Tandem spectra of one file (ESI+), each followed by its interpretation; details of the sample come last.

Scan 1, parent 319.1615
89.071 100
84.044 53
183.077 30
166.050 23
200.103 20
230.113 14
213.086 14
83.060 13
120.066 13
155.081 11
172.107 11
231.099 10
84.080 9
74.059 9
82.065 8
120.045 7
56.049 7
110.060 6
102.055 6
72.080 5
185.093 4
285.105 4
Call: Fragments: 89.071 C3H9N2O+, 84.044 C4H6NO+. Tentatively Ala-Gln-Thr, CC(N)C(=O)NC(CCC(N)=O)C(=O)NC(C(=O)O)C(C)O or a related isomer (C12H22N4O6, [M+H]+). Retention 1.4 min.
Ranked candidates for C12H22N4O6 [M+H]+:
  Ala-Gln-Thr, CC(N)C(=O)NC(CCC(N)=O)C(=O)NC(C(=O)O)C(C)O (0.37)
  other (0.63)

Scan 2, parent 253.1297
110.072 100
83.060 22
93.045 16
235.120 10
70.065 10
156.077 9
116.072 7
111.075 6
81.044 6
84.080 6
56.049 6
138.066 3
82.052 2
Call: Mass differences fit H2O to 235.120. Fragment formulas: 235.120 C11H15N4O2+, 110.072 C5H8N3+, 93.045 C5H5N2+, 83.060 C4H7N2+. Tentatively Histidylproline, NC(Cc1c[nH]cn1)C(=O)N1CCCC1C(=O)O or a related isomer (C11H16N4O3, [M+H]+). Retention 1.3 min.
Ranked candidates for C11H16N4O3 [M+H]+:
  Histidylproline, NC(Cc1c[nH]cn1)C(=O)N1CCCC1C(=O)O (0.43)
  Pro-His, O=C(O)C(Cc1cnc[nH]1)NC(=O)C1CCCN1 (0.03)
  other (0.54)

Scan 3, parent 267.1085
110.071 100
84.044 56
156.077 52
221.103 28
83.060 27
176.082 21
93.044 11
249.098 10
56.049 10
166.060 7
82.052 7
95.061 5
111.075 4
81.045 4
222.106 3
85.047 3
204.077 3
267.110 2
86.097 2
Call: Mass differences fit H2O to 249.098, CH2O2 to 221.103. Peaks explained: 156.077 C6H10N3O2+, 110.071 C5H8N3+, 84.044 C4H6NO+. Tentatively O=C1CCC(C(=O)NC(Cc2cnc[nH]2)C(=O)O)N1 or a related isomer (C11H14N4O4, [M+H]+). Class: Carboxylic acids and derivatives. Retention 1.4 min.
Ranked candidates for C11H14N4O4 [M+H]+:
  O=C1CCC(C(=O)NC(Cc2cnc[nH]2)C(=O)O)N1 (0.62)
  other (0.38)

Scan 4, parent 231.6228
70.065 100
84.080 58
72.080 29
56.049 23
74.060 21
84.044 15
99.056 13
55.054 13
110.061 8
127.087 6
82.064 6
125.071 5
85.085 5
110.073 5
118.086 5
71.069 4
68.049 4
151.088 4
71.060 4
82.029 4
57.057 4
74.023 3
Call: Unassigned. Retention 1.4 min.

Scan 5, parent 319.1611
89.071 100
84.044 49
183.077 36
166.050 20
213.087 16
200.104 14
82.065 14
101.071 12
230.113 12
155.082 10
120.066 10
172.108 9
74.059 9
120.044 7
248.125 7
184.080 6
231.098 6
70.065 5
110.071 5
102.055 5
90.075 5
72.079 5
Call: Assigned ions: 183.077 C8H11N2O3+, 166.050 C8H8NO3+, 89.071 C3H9N2O+, 84.044 C4H6NO+. Tentatively Ala-Gln-Thr, CC(N)C(=O)NC(CCC(N)=O)C(=O)NC(C(=O)O)C(C)O or a related isomer (C12H22N4O6, [M+H]+). Retention 1.4 min.
Ranked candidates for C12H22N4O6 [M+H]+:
  Ala-Gln-Thr, CC(N)C(=O)NC(CCC(N)=O)C(=O)NC(C(=O)O)C(C)O (0.37)
  other (0.63)

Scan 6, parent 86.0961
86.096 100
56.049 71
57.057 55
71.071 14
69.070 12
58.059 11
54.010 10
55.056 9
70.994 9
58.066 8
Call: Mass differences fit NH3 to 69.070, C2H4 to 58.066. Composition C5H12N+; not identified further. A better scan would help confirm this. Retention 1.4 min.

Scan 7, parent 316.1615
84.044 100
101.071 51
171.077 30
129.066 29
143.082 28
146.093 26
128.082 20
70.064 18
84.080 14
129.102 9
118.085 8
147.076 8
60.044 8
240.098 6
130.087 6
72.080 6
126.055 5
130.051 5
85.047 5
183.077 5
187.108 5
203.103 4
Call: Fragment formulas: 171.077 C7H11N2O3+, 129.066 C5H9N2O2+, 101.071 C4H9N2O+, 84.044 C4H6NO+. [M+H]+ of C12H21N5O5; probably N2-Acetyl-glutaminyl-glutamamide, CC(=O)NC(CCC(N)=O)C(=O)NC(CCC(N)=O)C(N)=O or a near isomer. Retention 1.4 min.
Ranked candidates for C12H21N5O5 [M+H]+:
  N2-Acetyl-glutaminyl-glutamamide, CC(=O)NC(CCC(N)=O)C(=O)NC(CCC(N)=O)C(N)=O (0.74)
  other (0.26)

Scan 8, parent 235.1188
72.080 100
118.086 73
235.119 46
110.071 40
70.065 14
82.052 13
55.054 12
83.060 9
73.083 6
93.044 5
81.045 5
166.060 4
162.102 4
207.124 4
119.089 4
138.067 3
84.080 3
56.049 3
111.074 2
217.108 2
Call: Fragments: 118.086 C5H12NO2+, 110.071 C5H8N3+, 72.080 C4H10N+. Tentatively Cyclo(his-pro), O=C1C(Cc2cnc[nH]2)N=C(O)C2CCCN12 (C11H14N4O2, [M+H]+). Retention 1.4 min.
Ranked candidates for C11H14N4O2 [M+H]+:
  Cyclo(his-pro), O=C1C(Cc2cnc[nH]2)N=C(O)C2CCCN12 (0.52)
  other (0.48)

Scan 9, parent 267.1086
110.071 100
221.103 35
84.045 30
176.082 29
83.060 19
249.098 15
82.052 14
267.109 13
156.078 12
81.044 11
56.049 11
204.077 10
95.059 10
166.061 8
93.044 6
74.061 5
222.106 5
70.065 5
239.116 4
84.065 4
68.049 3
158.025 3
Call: Mass differences fit H2O to 249.098, CH2O2 to 221.103. Fragments: 221.103 C10H13N4O2+, 110.071 C5H8N3+, 84.045 C4H6NO+. Tentatively O=C1CCC(C(=O)NC(Cc2cnc[nH]2)C(=O)O)N1 or a related isomer (C11H14N4O4, [M+H]+). Retention 1.3 min.
Ranked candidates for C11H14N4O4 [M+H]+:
  O=C1CCC(C(=O)NC(Cc2cnc[nH]2)C(=O)O)N1 (0.60)
  other (0.40)

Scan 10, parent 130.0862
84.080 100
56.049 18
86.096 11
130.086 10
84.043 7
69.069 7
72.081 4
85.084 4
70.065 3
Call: Mass differences fit CO2 to 86.096, CH2O2 to 84.080. Likely formula C6H11NO2 ([M+H]+, ion C6H12NO2+). A better scan would help confirm this. Retention 1.3 min.
Ranked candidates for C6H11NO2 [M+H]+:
  Pipecolic acid, O=C(O)C1CCCCN1 (0.28)
  2-iminohexanoic acid, CCCCC(=N)C(=O)O (0.04)
  1-Piperidine carboxylic acid, O=C(O)N1CCCCC1 (0.04)
  2-imino-3-methylpentanoic acid, CCC(C)C(=N)C(=O)O (0.03)
  other (0.61)

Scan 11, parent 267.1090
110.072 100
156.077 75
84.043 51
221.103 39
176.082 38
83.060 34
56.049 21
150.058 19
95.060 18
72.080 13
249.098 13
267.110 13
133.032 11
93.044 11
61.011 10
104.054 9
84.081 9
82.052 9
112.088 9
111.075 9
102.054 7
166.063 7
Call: Mass differences fit H2O to 249.098, CH2O2 to 221.103. Main product ions: 221.103 C10H13N4O2+, 176.082 C9H10N3O+, 156.077 C6H10N3O2+, 110.072 C5H8N3+, 83.060 C4H7N2+, 56.049 C3H6N+. Tentatively O=C1CCC(C(=O)NC(Cc2cnc[nH]2)C(=O)O)N1 or a related isomer (C11H14N4O4, [M+H]+). Class: Carboxylic acids and derivatives. Retention 1.4 min.
Ranked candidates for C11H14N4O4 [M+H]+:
  O=C1CCC(C(=O)NC(Cc2cnc[nH]2)C(=O)O)N1 (0.39)
  other (0.61)

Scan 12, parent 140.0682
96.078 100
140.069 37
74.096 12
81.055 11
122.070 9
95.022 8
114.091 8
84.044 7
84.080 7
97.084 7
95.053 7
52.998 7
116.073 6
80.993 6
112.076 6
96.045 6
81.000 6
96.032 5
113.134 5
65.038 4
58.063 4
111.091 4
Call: Mass differences fit CO2 to 96.078. Ion formula probably C5H11NNaO2+. A better scan would help confirm this. Retention 1.3 min.

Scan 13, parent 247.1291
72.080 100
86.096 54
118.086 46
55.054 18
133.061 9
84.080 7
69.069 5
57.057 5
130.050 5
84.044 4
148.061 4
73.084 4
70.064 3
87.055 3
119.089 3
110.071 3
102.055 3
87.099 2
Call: Mass differences fit C5H7NO3 to 118.086. Main product ions: 133.061 C4H9N2O3+, 118.086 C5H12NO2+, 86.096 C5H12N+, 84.080 C5H10N+, 72.080 C4H10N+, 55.054 C4H7+. Tentatively Val-Glu, CC(C)C(N)C(=O)NC(CCC(=O)O)C(=O)O or a related isomer (C10H18N2O5, [M+H]+). Retention 1.4 min.
Ranked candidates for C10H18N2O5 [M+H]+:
  Val-Glu, CC(C)C(N)C(=O)NC(CCC(=O)O)C(=O)O (0.70)
  other (0.30)

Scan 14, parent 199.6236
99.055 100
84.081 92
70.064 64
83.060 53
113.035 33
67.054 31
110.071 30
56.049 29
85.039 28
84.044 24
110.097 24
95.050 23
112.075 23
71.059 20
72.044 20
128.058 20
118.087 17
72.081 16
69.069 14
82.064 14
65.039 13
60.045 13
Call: Not annotated. Retention 1.3 min.

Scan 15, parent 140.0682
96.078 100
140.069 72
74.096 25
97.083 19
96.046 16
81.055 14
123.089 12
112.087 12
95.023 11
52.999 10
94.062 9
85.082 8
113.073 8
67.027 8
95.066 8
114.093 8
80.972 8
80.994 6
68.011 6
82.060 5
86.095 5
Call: Mass differences fit CO2 to 96.078. Ion formula probably C5H11NNaO2+. A better scan would help confirm this. Retention 1.3 min.

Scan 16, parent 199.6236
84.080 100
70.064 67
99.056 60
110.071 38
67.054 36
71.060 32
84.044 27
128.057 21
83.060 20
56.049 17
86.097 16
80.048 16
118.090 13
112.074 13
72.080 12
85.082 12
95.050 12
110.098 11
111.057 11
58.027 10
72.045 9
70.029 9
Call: No confident match or formula. Retention 1.4 min.

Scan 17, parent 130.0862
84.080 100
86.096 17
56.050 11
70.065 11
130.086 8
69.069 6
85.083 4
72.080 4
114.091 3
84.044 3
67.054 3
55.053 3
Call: Mass differences fit CO2 to 86.096, CH2O2 to 84.080, C2H4O2 to 70.065. Composition C6H12NO2+; not identified further. A better scan would help confirm this. Retention 1.4 min.

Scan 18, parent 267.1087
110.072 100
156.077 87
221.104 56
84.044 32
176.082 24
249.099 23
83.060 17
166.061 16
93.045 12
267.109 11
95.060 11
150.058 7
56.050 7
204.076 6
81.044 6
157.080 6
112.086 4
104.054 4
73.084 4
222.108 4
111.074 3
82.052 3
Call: Mass differences fit H2O to 249.099, CH2O2 to 221.104. Assigned ions: 249.099 C11H13N4O3+, 221.104 C10H13N4O2+, 176.082 C9H10N3O+, 156.077 C6H10N3O2+, 110.072 C5H8N3+, 84.044 C4H6NO+. Tentatively O=C1CCC(C(=O)NC(Cc2cnc[nH]2)C(=O)O)N1 or a related isomer (C11H14N4O4, [M+H]+). Class: Carboxylic acids and derivatives. Retention 1.4 min.
Ranked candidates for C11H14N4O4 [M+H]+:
  O=C1CCC(C(=O)NC(Cc2cnc[nH]2)C(=O)O)N1 (0.61)
  other (0.39)

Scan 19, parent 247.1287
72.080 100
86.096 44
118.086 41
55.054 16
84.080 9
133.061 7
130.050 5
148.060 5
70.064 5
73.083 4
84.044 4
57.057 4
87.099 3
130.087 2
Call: Mass differences fit C5H7NO3 to 118.086. Peaks explained: 86.096 C5H12N+, 72.080 C4H10N+. [M+H]+ of C10H18N2O5; probably Val-Glu, CC(C)C(N)C(=O)NC(CCC(=O)O)C(=O)O or a near isomer. Class: Carboxylic acids and derivatives. Retention 1.4 min.
Ranked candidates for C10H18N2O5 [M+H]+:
  Val-Glu, CC(C)C(N)C(=O)NC(CCC(=O)O)C(=O)O (0.71)
  other (0.29)

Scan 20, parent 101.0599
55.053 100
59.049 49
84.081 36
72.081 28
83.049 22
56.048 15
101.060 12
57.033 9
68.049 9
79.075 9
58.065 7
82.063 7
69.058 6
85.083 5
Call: Mass differences fit H2O to 83.049, C2H2O to 59.049, CH2O2 to 55.053. By mass alone: 83.049 C5H7O+, 59.049 C3H7O+, 57.033 C3H5O+. Retention 1.3 min.

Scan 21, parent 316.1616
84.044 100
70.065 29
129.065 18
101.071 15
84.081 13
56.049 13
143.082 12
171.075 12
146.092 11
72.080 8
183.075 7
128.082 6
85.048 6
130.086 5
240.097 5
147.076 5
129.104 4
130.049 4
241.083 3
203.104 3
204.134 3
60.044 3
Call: Assigned ions: 129.065 C5H9N2O2+, 101.071 C4H9N2O+, 84.081 C5H10N+, 84.044 C4H6NO+, 70.065 C4H8N+, 56.049 C3H6N+. [M+H]+ of C12H21N5O5; probably N2-Acetyl-glutaminyl-glutamamide, CC(=O)NC(CCC(N)=O)C(=O)NC(CCC(N)=O)C(N)=O or a near isomer. Retention 1.4 min.
Ranked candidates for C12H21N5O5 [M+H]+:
  N2-Acetyl-glutaminyl-glutamamide, CC(=O)NC(CCC(N)=O)C(=O)NC(CCC(N)=O)C(N)=O (0.73)
  other (0.27)

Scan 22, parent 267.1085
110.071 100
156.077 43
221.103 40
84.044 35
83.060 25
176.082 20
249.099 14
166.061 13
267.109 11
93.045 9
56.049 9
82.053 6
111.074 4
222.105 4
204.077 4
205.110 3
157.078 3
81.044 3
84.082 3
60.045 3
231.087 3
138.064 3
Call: Mass differences fit H2O to 249.099, CH2O2 to 221.103. Fragments: 221.103 C10H13N4O2+, 176.082 C9H10N3O+, 156.077 C6H10N3O2+, 110.071 C5H8N3+, 84.044 C4H6NO+, 83.060 C4H7N2+. Tentatively O=C1CCC(C(=O)NC(Cc2cnc[nH]2)C(=O)O)N1 or a related isomer (C11H14N4O4, [M+H]+). Class: Carboxylic acids and derivatives. Retention 1.3 min.
Ranked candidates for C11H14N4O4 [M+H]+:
  O=C1CCC(C(=O)NC(Cc2cnc[nH]2)C(=O)O)N1 (0.61)
  other (0.39)

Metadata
Sample origin: Pseudomonas aeruginosa
MS platform: timsTOF Pro
Strain: isolate ESP083
Time: grown to OD600 about 2
Material: bacterial cell pellet
Medium: LB medium
Method: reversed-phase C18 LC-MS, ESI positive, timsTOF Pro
Extract: methanol
Project: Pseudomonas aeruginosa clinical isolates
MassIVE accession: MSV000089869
